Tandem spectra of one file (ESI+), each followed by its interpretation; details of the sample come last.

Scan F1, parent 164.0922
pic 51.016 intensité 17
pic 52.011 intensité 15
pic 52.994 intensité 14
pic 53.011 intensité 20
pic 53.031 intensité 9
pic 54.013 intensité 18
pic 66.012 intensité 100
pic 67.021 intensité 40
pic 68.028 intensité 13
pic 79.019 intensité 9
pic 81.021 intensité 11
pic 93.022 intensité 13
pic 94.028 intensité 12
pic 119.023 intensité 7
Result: Ion formula C7H10N5+; adduct and structure open. A better scan would help confirm this. Some main peaks are unassigned, so the spectrum may be mixed. Eluted at 34 s.

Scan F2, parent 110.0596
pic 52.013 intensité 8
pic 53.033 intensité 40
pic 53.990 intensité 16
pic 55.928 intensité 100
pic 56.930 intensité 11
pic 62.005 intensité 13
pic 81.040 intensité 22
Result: Ion formula C6H8NO+; adduct and structure open. Some main peaks are unassigned, so the spectrum may be mixed. Eluted at 34 s.

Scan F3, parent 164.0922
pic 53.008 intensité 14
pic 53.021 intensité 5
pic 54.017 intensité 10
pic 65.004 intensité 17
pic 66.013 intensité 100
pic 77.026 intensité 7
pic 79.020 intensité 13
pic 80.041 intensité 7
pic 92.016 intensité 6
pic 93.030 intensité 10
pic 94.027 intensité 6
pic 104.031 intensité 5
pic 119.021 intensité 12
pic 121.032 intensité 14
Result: Ion formula C7H10N5+; adduct and structure open. A better scan would help confirm this. Some main peaks are unassigned, so the spectrum may be mixed. Eluted at 34 s.

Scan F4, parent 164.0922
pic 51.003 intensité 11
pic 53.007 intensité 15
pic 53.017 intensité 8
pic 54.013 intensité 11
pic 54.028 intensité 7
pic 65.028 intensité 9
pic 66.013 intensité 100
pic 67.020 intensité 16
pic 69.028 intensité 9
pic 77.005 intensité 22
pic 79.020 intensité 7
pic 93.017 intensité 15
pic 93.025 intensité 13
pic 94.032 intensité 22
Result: Ion formula C7H10N5+; adduct and structure open. A better scan would help confirm this. Some main peaks are unassigned, so the spectrum may be mixed. Eluted at 35 s.

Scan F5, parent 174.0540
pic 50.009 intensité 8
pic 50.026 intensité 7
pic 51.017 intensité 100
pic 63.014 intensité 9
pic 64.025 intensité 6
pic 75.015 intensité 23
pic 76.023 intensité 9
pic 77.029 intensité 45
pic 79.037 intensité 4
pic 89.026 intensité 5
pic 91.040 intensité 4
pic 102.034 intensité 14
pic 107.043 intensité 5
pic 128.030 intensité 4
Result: Ion formula C10H8NO2+; adduct and structure open. A better scan would help confirm this. Some main peaks are unassigned, so the spectrum may be mixed. Eluted at 35 s.

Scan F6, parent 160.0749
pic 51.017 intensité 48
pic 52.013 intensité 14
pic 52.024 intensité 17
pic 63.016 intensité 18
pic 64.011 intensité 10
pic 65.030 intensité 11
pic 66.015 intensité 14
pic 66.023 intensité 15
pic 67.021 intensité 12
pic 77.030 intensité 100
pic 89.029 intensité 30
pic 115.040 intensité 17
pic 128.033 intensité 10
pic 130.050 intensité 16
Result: Tentative composition C10H10NO+. Some main peaks are unassigned, so the spectrum may be mixed. Eluted at 35 s.

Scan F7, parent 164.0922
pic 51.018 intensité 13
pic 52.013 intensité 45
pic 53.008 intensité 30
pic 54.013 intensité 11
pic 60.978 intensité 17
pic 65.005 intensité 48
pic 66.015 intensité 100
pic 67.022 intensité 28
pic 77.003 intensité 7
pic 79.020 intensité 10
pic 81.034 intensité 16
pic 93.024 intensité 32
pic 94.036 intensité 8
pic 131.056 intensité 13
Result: Tentative composition C7H10N5+. A better scan would help confirm this. Some main peaks are unassigned, so the spectrum may be mixed. Eluted at 35 s.

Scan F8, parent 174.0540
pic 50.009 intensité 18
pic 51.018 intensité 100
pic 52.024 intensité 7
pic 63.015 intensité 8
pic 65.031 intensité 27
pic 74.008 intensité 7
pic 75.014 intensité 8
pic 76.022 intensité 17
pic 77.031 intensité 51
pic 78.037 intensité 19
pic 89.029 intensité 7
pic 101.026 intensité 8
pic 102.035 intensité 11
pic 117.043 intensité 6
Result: Ion formula C10H8NO2+; adduct and structure open. A better scan would help confirm this. Some main peaks are unassigned, so the spectrum may be mixed. Eluted at 35 s.

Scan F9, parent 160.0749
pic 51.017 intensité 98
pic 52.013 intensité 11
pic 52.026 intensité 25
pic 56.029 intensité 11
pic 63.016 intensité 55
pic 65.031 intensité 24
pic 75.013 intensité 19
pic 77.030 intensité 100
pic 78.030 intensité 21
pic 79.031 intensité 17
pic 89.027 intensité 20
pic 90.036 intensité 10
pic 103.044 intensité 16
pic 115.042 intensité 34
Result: Tentative composition C10H10NO+. Some main peaks are unassigned, so the spectrum may be mixed. Eluted at 35 s.

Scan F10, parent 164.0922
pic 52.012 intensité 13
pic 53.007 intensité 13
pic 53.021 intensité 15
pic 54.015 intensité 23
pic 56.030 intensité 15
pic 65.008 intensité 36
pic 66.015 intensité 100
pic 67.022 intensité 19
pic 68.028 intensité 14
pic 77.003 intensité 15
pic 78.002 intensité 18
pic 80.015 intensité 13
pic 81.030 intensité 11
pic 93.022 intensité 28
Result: Tentative composition C7H10N5+. A better scan would help confirm this. Some main peaks are unassigned, so the spectrum may be mixed. Eluted at 36 s.

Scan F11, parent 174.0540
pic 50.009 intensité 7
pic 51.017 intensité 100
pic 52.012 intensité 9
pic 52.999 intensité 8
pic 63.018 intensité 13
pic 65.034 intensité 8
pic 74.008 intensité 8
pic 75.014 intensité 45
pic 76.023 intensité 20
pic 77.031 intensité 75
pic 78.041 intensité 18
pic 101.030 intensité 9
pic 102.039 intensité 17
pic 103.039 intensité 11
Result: Ion formula C10H8NO2+; adduct and structure open. A better scan would help confirm this. Some main peaks are unassigned, so the spectrum may be mixed. Eluted at 36 s.

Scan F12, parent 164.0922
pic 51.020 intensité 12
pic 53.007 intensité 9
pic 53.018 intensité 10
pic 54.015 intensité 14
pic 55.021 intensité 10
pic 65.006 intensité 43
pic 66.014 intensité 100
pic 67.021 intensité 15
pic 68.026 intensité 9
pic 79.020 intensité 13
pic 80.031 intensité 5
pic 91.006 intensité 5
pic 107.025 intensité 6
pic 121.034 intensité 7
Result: Tentative composition C7H10N5+. A better scan would help confirm this. Some main peaks are unassigned, so the spectrum may be mixed. Eluted at 36 s.

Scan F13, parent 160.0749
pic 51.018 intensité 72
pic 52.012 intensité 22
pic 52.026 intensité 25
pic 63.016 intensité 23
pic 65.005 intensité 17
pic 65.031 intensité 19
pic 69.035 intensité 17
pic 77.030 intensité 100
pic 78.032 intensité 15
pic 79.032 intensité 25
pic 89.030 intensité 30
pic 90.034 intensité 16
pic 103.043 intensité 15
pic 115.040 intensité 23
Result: Tentative composition C10H10NO+. Some main peaks are unassigned, so the spectrum may be mixed. Eluted at 36 s.

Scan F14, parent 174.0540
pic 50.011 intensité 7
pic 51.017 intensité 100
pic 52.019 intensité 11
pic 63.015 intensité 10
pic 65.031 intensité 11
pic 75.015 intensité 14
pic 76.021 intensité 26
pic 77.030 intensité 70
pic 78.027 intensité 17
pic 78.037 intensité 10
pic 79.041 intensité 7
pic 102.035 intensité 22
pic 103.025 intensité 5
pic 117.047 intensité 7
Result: Ion formula C10H8NO2+; adduct and structure open. A better scan would help confirm this. Some main peaks are unassigned, so the spectrum may be mixed. Eluted at 36 s.

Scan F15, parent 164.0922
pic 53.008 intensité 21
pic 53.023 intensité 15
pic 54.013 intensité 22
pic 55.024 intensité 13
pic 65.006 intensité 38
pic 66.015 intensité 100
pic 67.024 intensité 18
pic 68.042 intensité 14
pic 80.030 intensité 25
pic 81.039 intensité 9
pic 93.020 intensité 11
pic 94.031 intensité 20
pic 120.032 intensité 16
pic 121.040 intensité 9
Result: Ion formula C7H10N5+; adduct and structure open. A better scan would help confirm this. Some main peaks are unassigned, so the spectrum may be mixed. Eluted at 37 s.

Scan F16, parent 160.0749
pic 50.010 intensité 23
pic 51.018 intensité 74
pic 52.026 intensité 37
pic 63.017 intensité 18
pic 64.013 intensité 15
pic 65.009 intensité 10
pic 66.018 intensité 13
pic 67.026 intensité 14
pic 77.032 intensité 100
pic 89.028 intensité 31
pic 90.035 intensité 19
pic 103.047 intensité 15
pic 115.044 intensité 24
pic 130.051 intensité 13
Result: Tentative composition C10H10NO+. Some main peaks are unassigned, so the spectrum may be mixed. Eluted at 37 s.

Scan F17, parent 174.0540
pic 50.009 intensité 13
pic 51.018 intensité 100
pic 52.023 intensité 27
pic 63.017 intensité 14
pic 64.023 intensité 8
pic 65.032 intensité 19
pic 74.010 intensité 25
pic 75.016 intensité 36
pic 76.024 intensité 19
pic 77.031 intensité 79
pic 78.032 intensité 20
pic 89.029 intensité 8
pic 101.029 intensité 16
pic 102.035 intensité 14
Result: Ion formula C10H8NO2+; adduct and structure open. A better scan would help confirm this. Some main peaks are unassigned, so the spectrum may be mixed. Eluted at 37 s.

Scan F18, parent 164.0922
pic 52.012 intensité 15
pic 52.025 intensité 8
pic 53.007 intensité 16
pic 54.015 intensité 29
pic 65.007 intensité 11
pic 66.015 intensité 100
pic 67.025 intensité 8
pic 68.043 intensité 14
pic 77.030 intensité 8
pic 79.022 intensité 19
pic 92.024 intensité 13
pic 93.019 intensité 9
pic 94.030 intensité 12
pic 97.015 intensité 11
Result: Ion formula C7H10N5+; adduct and structure open. A better scan would help confirm this. Some main peaks are unassigned, so the spectrum may be mixed. Eluted at 37 s.

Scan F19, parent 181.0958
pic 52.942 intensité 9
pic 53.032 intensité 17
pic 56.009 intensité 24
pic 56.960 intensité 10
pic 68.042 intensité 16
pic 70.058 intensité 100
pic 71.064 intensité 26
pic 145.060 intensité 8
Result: Tentative composition C9H13N2O2+. A better scan would help confirm this. Some main peaks are unassigned, so the spectrum may be mixed. Eluted at 37 s.

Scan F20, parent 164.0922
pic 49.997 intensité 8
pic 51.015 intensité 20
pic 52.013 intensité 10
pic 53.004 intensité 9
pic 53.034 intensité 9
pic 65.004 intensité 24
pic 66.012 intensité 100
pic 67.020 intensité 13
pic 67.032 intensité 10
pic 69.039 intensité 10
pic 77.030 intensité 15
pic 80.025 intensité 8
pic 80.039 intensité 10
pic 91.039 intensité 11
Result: Ion formula C7H10N5+; adduct and structure open. A better scan would help confirm this. Some main peaks are unassigned, so the spectrum may be mixed. Eluted at 37 s.

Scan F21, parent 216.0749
pic 50.014 intensité 12
pic 51.021 intensité 14 <C4H3+>
pic 53.039 intensité 9 <C4H5+>
pic 63.021 intensité 9 <C5H3+>
pic 64.017 intensité 100 <C4H2N+>
pic 75.019 intensité 11
pic 76.029 intensité 16
pic 78.033 intensité 15 <C5H4N+>
pic 79.040 intensité 19
pic 91.030 intensité 12 <C5H3N2+>
pic 104.047 intensité 9
pic 118.037 intensité 40
pic 129.043 intensité 11
pic 157.059 intensité 8
Result: Ion C11H10N3O2+, likely [M+H]+ of C11H9N3O2; structure open. A better scan would help confirm this. Estimated probability 0.77. Eluted at 40 s.

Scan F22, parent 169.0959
pic 53.039 intensité 11 <C4H5+>
pic 56.942 intensité 6
pic 58.931 intensité 9
pic 68.048 intensité 22 <C4H6N+>
pic 68.978 intensité 16
pic 70.063 intensité 100 <C4H8N+ (loss of C4H5NO2)>
pic 78.032 intensité 13
pic 89.040 intensité 13
Result: Ion C8H13N2O2+, likely [M+H]+ of C8H12N2O2; structure open. Estimated probability 0.74. Eluted at 41 s.

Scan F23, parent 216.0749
pic 50.015 intensité 23
pic 51.022 intensité 24 <C4H3+>
pic 55.934 intensité 18
pic 63.021 intensité 58 <C5H3+>
pic 64.018 intensité 100 <C4H2N+>
pic 65.018 intensité 19
pic 76.030 intensité 34
pic 77.038 intensité 28 <C6H5+>
pic 80.046 intensité 17
pic 101.035 intensité 25 <C3H5N2O2+>
pic 102.032 intensité 26 <C7H4N+>
pic 104.047 intensité 35
pic 118.038 intensité 43 <C6H4N3+ (loss of C5H6O2)>
pic 129.043 intensité 26
Result: Ion C11H10N3O2+, likely [M+H]+ of C11H9N3O2; structure open. A better scan would help confirm this. Estimated probability 0.76. Eluted at 41 s.

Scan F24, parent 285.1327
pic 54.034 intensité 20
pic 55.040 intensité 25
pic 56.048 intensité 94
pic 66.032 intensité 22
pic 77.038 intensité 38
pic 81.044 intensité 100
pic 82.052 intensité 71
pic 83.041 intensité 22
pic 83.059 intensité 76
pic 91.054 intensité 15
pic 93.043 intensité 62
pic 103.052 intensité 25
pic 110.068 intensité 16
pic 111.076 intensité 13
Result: Small ions: 91.054 C7H7+, 56.048 C3H6N+, 54.034 C3H4N+. Commonly read as 91.054 (benzyl or tropylium), though other structures fit. Formula candidates: C15H17N4O2+, score 0.34. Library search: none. Eluted at 43 s.

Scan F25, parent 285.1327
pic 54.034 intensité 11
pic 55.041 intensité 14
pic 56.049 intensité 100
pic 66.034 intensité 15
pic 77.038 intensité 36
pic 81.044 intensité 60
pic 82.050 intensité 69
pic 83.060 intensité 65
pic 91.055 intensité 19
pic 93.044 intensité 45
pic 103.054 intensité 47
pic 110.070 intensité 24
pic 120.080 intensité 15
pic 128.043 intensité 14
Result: Small ions: 91.055 C7H7+, 83.060 C4H7N2+, 77.038 C6H5+, 66.034 C4H4N+, 56.049 C3H6N+, 54.034 C3H4N+. Commonly read as 91.055 (benzyl or tropylium), though other structures fit. No formula scored well. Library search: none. Eluted at 44 s.

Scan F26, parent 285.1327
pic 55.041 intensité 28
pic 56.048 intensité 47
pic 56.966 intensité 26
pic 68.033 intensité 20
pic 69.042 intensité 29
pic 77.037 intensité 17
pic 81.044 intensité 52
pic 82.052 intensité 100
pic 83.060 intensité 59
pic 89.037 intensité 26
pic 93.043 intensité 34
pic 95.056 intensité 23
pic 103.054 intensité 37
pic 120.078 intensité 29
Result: Small ions: 56.048 C3H6N+. No formula scored well. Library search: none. Eluted at 45 s.

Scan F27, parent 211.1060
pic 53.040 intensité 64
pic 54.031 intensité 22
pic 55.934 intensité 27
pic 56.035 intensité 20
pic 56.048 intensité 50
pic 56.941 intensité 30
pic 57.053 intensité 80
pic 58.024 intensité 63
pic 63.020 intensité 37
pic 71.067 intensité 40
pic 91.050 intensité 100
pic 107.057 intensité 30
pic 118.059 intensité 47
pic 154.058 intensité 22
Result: Tentative composition C10H15N2O3+. A better scan would help confirm this. Some main peaks are unassigned, so the spectrum may be mixed. Eluted at 45 s.

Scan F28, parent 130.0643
pic 50.013 intensité 19
pic 51.023 intensité 100 <C4H3+ (loss of C5H5N)>
pic 52.018 intensité 6
pic 52.026 intensité 11
pic 62.013 intensité 9
pic 63.023 intensité 10 <C5H3+ (loss of C4H5N)>
pic 73.006 intensité 5
pic 74.012 intensité 8
pic 75.021 intensité 4
Result: Ion formula C9H8N+; adduct and structure open. A better scan would help confirm this. Estimated probability 0.93. Eluted at 49 s.

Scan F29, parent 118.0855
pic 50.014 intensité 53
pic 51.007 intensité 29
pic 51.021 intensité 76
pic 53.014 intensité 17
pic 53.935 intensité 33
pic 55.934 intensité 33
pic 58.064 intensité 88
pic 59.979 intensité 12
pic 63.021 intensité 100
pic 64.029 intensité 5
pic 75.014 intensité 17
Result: Ion formula C5H12NO2+; adduct and structure open. A better scan would help confirm this. Some main peaks are unassigned, so the spectrum may be mixed. Eluted at 50 s.

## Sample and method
Organism or sample type: Antarctic bacteria
Instrument: Agilent QTOF
Data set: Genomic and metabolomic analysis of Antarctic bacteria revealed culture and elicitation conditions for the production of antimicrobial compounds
